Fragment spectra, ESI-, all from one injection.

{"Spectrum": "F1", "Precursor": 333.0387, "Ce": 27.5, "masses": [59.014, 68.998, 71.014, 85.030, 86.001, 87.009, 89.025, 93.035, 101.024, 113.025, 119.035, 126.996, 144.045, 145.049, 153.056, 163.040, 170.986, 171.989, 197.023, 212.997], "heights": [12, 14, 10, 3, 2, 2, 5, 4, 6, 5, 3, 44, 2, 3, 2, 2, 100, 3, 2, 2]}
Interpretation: Peaks explained: 170.986 C7H4ClO3-, 126.996 C6H4ClO-, 68.998 C3HO2-, 59.014 C2H3O2-. Likely formula C13H15ClO8 ([M-H]-, ion C13H14ClO8-).

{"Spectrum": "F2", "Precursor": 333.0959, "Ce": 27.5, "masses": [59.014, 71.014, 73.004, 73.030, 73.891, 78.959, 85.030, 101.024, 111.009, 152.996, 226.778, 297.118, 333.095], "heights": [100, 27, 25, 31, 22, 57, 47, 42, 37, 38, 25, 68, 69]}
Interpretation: Fragments with one fitting formula: 111.009 C5H3O3-, 101.024 C4H5O3-, 85.030 C4H5O2-, 73.030 C3H5O2-, 71.014 C3H3O2-, 59.014 C2H3O2-.

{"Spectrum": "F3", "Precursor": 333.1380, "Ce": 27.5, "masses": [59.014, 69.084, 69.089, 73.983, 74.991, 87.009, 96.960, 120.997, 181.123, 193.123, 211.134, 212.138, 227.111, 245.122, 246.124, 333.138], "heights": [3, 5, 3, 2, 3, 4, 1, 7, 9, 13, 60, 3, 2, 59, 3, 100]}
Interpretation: Fragments: 245.122 C12H21O3S-, 211.134 C12H19O3-, 193.123 C12H17O2-, 181.123 C11H17O2-, 120.997 C3H5O3S-, 87.009 C3H3O3-. Likely formula C15H26O6S ([M-H]-, ion C15H25O6S-).

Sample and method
Species named by the depositors: Lygodium japonicum
Instrument: Q Exactive
Title: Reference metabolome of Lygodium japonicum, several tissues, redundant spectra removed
